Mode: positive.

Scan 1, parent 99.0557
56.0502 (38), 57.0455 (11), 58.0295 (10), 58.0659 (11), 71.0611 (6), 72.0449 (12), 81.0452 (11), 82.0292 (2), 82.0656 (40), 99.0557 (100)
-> C4H7N2O+; most likely C4H6N2O as [M+H]+. No structure assigned. (p = 0.87). RT = 9.3 min.
Assigned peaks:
- 99.0557 precursor
- 82.0292 C4H4NO+ (loss of NH3)
- 81.0452 C4H5N2+ (loss of H2O)
- 72.0449 C3H6NO+ (loss of HCN)
- 71.0611 C3H7N2+ (loss of CO)
- 58.0295 C2H4NO+ (loss of C2H3N)
- 57.0455 C2H5N2+ (loss of C2H2O)
- 56.0502 C3H6N+ (loss of HNCO)

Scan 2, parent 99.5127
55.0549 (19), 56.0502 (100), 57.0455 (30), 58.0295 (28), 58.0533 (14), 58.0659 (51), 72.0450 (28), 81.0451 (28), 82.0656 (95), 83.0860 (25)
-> Unknown. RT = 9.4 min

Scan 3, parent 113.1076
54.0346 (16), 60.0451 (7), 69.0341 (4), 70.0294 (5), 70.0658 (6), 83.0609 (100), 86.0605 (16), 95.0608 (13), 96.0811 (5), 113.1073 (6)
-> C6H13N2+; most likely C6H12N2 as [M+H]+. No structure assigned. (p = 0.86). RT = 9.5 min.
Assigned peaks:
- 113.1073 precursor
- 96.0811 C6H10N+ (loss of NH3)
- 83.0609 C4H7N2+ (loss of C2H6)
- 70.0658 C4H8N+ (loss of C2H5N)
- 54.0346 C3H4N+ (loss of C3H9N)

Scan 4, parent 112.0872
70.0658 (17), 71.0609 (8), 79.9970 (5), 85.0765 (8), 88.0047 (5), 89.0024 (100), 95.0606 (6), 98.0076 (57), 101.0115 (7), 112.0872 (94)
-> C5H10N3+; most likely C5H9N3 as [M+H]+. No structure assigned. RT = 9.3 min

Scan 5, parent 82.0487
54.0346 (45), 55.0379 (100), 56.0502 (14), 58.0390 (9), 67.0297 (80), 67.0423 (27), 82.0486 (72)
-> Neutral losses: HCN to 55.0379. RT = 9.4 min

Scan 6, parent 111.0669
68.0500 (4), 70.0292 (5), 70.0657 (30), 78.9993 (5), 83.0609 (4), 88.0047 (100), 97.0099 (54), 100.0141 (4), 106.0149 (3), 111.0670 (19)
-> Best ion formula, uncertain: C4H7N4+. The call may need more than this one scan. Some main peaks are unassigned, so the spectrum may be mixed. RT = 9.5 min

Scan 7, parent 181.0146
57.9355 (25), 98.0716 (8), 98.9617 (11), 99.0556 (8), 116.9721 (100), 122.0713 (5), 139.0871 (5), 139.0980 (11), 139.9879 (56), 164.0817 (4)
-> Reads as inorganic or metal-containing ion. (p = 0.80). RT = 9.4 min

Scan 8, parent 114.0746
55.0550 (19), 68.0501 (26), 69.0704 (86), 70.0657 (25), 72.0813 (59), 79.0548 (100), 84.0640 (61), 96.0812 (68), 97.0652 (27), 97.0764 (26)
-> Neutral losses: CH2O to 84.0640. RT = 9.4 min

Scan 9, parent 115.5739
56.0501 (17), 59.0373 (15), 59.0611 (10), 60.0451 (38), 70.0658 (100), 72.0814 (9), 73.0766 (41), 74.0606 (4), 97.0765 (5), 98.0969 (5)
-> Not annotated. RT = 9.5 min

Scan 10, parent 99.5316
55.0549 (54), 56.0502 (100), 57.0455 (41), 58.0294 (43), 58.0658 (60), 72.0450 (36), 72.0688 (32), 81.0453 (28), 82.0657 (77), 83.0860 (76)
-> Unknown. RT = 9.3 min

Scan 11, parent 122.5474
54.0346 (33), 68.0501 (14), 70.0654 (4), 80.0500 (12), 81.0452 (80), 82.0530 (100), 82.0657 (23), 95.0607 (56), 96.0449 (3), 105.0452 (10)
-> Unassigned. RT = 9.4 min

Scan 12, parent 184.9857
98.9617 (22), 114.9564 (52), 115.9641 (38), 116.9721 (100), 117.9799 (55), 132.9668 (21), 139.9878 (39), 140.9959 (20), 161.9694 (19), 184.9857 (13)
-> Reads as inorganic or metal-containing ion. (p = 0.80). RT = 9.3 min

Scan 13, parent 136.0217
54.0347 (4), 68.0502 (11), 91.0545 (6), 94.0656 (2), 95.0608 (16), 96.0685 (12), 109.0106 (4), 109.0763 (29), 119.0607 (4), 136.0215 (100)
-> Best ion formula, uncertain: C7H6NS+. The call may need more than this one scan. RT = 9.3 min

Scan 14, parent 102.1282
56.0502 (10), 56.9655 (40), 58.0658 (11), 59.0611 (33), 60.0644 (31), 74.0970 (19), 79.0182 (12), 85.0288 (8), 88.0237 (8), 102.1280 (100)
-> Best ion formula, uncertain: C6H16N+. RT = 9.2 min

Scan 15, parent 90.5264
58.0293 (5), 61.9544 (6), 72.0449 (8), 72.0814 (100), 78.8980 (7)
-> No annotation. RT = 9.3 min

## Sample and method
Mass spectrometer: Q Exactive Plus
Preparation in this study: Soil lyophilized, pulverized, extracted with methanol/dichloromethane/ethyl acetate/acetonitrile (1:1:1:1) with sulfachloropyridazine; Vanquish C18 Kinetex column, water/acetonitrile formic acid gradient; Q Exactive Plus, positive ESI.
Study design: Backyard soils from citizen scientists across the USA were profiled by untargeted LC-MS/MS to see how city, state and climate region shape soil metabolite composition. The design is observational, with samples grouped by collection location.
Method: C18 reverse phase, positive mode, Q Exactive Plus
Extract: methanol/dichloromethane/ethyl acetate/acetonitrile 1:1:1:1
Run type: standard
Title: Universtiy of Oklahoma USA soils 2019
